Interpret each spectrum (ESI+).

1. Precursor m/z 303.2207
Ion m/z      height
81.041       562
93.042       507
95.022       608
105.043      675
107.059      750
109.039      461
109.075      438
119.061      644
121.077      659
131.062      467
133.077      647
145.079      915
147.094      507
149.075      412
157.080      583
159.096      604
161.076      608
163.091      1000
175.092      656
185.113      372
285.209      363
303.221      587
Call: Neutral losses: H2O to 285.209. Retention 36 s.

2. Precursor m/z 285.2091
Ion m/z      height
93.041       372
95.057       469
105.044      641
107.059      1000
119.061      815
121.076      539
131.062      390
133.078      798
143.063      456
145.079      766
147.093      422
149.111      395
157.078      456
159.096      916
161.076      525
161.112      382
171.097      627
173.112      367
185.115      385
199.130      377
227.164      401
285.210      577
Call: No confident match or formula. Retention 6 s.

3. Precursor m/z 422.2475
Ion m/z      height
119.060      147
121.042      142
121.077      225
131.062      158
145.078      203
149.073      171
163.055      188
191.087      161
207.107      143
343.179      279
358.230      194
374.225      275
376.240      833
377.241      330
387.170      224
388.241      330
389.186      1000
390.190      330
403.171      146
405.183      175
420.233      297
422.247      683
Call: Neutral losses: CH2O2 to 376.240, CH2O2 + H2O to 358.230. Fragments with one fitting formula: 163.055 C13H7+. Retention 33 s.

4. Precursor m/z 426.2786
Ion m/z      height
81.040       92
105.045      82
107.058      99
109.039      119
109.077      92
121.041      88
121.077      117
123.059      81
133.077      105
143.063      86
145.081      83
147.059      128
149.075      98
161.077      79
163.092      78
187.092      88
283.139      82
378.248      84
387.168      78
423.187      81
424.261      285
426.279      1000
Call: Fragments with one fitting formula: 105.045 C6H5N2+. Retention 32 s.

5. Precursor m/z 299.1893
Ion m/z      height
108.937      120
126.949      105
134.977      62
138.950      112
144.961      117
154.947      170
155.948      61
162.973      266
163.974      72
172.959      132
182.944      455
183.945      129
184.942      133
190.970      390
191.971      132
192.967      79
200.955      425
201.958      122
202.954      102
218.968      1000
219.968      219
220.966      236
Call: Likely inorganic or metal-containing ion. Retention 12 s.

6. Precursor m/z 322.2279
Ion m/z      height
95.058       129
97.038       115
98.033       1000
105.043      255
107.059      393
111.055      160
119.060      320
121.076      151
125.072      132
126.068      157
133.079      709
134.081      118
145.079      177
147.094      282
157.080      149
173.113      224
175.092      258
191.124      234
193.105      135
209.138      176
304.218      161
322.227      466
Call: Fragments with one fitting formula: 119.060 C7H7N2+, 111.055 C5H7N2O+. Retention 37 s.

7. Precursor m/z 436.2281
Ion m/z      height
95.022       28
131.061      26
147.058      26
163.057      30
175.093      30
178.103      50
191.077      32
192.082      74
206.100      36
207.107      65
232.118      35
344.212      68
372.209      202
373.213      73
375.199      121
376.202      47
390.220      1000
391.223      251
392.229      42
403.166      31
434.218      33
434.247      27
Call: Tentative formulas, best first: C22H34N3O4S+ 0.11. Retention 37 s.

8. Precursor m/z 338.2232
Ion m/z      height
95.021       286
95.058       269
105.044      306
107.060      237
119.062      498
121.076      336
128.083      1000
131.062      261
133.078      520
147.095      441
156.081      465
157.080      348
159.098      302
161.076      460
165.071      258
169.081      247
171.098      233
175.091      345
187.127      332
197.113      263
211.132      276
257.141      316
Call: Fragments with one fitting formula: 156.081 C11H10N+. Retention 48 s.

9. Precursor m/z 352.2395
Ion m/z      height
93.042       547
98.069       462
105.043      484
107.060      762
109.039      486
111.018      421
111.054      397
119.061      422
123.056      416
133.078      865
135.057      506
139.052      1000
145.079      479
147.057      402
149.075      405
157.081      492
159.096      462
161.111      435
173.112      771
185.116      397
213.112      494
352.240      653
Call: Fragments with one fitting formula: 123.056 C6H7N2O+, 107.060 C6H7N2+. Retention 27 s.

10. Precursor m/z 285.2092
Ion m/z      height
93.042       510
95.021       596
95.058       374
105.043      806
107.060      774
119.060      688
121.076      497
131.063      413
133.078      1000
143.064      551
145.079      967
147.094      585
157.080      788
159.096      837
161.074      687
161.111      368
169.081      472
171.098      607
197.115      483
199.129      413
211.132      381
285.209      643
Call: Not annotated. Retention 46 s.

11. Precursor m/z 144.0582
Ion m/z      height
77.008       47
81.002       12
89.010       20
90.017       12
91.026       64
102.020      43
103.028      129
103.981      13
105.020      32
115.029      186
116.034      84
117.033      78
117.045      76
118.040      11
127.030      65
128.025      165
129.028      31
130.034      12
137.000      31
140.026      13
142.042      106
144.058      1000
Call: Unassigned. Retention 19 s.

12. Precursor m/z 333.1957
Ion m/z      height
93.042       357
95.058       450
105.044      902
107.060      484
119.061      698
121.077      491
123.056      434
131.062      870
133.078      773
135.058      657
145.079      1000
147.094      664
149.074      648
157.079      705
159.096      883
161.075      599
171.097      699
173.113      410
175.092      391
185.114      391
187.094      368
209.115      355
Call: Fragments with one fitting formula: 119.061 C7H7N2+. Retention 45 s.

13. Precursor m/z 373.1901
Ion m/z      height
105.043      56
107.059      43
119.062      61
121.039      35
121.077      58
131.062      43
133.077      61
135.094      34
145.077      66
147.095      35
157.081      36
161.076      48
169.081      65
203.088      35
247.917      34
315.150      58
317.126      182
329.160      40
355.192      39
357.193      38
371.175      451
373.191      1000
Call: Neutral losses: C4H8 to 317.126. Fragments with one fitting formula: 121.039 C6H5N2O+. Retention 54 s.

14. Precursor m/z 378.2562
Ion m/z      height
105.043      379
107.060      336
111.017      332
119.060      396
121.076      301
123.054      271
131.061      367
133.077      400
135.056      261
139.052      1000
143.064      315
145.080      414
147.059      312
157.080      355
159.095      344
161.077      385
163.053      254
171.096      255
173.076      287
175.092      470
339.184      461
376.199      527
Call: Fragments with one fitting formula: 119.060 C7H7N2+, 107.060 C6H7N2+. Retention 53 s.

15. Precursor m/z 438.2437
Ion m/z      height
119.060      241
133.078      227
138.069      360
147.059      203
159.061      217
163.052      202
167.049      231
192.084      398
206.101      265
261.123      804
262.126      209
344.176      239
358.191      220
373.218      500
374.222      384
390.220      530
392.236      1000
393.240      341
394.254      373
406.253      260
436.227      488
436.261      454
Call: Neutral losses: CO2 to 394.254. Fragments with one fitting formula: 119.060 C7H7N2+. Tentative formulas, best first: C22H36N3O4S+ 0.30. Retention 21 s.

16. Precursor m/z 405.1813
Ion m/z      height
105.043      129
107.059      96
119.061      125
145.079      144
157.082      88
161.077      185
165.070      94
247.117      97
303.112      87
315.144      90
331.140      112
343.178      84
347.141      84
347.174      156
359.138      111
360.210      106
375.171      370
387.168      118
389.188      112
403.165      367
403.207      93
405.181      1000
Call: Tentative composition C24H25N2O4+. A better scan would help confirm this. Retention 34 s.

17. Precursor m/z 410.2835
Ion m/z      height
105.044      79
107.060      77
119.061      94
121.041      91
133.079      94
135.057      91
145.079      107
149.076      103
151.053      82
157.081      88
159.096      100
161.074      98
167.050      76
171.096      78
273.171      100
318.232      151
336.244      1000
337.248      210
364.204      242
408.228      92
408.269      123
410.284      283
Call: Fragments with one fitting formula: 119.061 C7H7N2+, 107.060 C6H7N2+. Retention 20 s.

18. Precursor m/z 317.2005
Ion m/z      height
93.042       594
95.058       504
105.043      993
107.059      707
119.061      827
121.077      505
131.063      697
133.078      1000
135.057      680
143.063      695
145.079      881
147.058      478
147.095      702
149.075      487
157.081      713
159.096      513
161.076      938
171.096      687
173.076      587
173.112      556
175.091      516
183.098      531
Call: No confident match or formula. Retention 24 s.

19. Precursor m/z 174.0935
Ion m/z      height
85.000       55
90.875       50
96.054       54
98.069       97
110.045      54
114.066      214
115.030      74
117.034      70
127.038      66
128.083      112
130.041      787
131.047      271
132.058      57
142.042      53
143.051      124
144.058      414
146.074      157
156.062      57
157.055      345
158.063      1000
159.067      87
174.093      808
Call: No confident match or formula. Retention 16 s.

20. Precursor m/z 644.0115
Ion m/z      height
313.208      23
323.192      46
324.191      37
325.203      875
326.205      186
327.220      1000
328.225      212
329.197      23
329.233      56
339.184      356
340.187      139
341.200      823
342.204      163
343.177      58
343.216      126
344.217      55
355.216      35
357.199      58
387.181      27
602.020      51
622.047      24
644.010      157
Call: Likely inorganic or metal-containing ion. A better scan would help confirm this. Retention 10 s.

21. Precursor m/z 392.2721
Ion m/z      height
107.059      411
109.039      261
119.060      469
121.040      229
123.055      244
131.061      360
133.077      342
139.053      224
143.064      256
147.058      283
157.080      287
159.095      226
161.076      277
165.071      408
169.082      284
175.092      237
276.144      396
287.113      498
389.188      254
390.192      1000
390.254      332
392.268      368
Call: Fragments with one fitting formula: 123.055 C6H7N2O+, 119.060 C7H7N2+. Retention 50 s.

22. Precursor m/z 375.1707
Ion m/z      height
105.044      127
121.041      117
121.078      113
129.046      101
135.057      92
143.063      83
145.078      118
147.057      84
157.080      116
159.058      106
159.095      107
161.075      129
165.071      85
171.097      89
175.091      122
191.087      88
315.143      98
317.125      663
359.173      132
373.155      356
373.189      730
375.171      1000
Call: No annotation. Retention 47 s.

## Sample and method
Species: Sarcophyton glaucum
Mass spectrometer: maXis
Preparation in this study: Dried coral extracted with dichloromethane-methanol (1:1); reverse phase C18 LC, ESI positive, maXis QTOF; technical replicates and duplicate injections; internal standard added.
Strain: S. glaucum clade D
Extract: dichloromethane-methanol (1:1)
Setting: Neco Channel
Material: soft coral crude extract
Method: C18 reverse phase, ESI positive, maXis
Latitude and longitude as deposited: 7.21 N, 134.38 E
Dataset: Sarcophyton coral samples from Palau
